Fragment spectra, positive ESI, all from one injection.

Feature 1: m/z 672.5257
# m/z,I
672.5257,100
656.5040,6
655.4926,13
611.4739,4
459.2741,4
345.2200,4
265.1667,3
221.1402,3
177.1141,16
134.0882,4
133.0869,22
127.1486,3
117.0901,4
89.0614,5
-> Best ion formula, uncertain: C34H74NO11+. Class: Organooxygen compounds. Retention 421 s.
Peak assignments: 117.0901: C6H13O2+; 127.1486: C9H19+; 133.0869: C6H13O3+; 177.1141: C11H15NO+•; 221.1402: C13H19NO2+•; 265.1667: C15H23NO3+•; 611.4739: C32H67O10+; 672.5257: precursor

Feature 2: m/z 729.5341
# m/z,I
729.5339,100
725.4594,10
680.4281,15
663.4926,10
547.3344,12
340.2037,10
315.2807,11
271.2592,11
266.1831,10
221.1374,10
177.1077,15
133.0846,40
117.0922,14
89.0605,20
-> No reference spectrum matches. Formula: undetermined. Fragments with one fitting formula: 89.0605 C4H9O2+. Retention 417 s.

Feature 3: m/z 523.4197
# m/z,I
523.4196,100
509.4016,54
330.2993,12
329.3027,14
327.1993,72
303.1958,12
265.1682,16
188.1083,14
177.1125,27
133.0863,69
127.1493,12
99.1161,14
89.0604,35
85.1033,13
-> C28H59O8+; most likely C28H58O8 as [M+H]+. No structure assigned. Retention 426 s.
Possible structures for C28H58O8 [M+H]+ (probability): CCCCCCCCCCCCCCOCCOCCOCCOCCOCCOCCOCCO (38%); CC(C)(C)OCCCCCCCCCCCCOCCOCCOCCOCCOCCOCCO (10%); something else (52%)
Peak assignments: 99.1161: C7H15+; 327.1993: C14H31O8+; 509.4016: C27H57O8+; 523.4196: precursor

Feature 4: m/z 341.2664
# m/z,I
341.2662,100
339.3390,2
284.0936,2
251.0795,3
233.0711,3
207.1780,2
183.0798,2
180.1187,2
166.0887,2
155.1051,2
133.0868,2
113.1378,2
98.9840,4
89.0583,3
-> Composition C18H38NaO4+; not identified further. Another ion of the same compound would help confirm this. Retention 401 s.

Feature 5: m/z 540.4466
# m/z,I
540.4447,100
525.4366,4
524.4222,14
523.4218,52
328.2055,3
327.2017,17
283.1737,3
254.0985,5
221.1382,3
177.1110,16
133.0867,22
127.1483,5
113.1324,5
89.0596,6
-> C28H62NO8+; most likely C28H58O8 as [M+NH4]+. No structure assigned. Retention 423 s.
Possible structures for C28H58O8 [M+NH4]+ (probability): CCCCCCCCCCCCCCOCCOCCOCCOCCOCCOCCOCCO (38%); something else (62%)
Peak assignments: 113.1324: C8H17+; 127.1483: C9H19+; 283.1737: C12H27O7+; 327.2017: C14H31O8+; 523.4218: C28H59O8+; 540.4447: precursor

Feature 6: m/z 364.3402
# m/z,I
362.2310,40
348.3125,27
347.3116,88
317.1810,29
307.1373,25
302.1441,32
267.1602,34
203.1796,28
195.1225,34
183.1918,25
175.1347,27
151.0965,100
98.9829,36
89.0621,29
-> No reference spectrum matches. Formula: undetermined. Mass differences fit NH3 to 347.3116. Retention 434 s.

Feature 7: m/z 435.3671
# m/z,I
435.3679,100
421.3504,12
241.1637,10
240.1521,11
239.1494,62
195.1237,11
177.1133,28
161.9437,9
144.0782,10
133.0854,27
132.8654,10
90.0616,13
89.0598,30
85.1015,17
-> C24H51O6+; most likely C24H50O6 as [M+H]+. No structure assigned. Retention 431 s.
Possible structures for C24H50O6 [M+H]+ (probability): CCCCCCCCCCCCCCOCCOCCOCCOCCOCCO (45%); CCCCCCCCOCCOCCOCCOCCOCCOCCCCCC (10%); CCCCCCCOCCOCCOCCOCCOCCOCCCCCCC (3%); something else (42%)
Peak assignments: 85.1015: C6H13+; 195.1237: C8H19O5+; 239.1494: C10H23O6+; 421.3504: C23H49O6+; 435.3679: precursor

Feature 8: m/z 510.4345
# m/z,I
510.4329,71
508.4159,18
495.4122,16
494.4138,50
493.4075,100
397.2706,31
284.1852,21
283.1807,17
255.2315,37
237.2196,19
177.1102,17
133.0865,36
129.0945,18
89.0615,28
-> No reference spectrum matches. Formula: undetermined. Mass differences fit NH3 to 493.4075. Fragments with one fitting formula: 133.0865 C6H13O3+. Retention 443 s.

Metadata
Organism: Homo sapiens
MS platform: maXis
Study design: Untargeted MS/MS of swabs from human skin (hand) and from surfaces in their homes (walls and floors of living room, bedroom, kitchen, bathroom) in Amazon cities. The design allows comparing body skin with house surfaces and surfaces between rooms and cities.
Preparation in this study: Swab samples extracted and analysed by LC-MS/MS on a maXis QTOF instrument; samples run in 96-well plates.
Run details: material: skin of right hand
Dataset: Amazon skin and environmental samples
Keywords: Amazon, skin, environment
Accession: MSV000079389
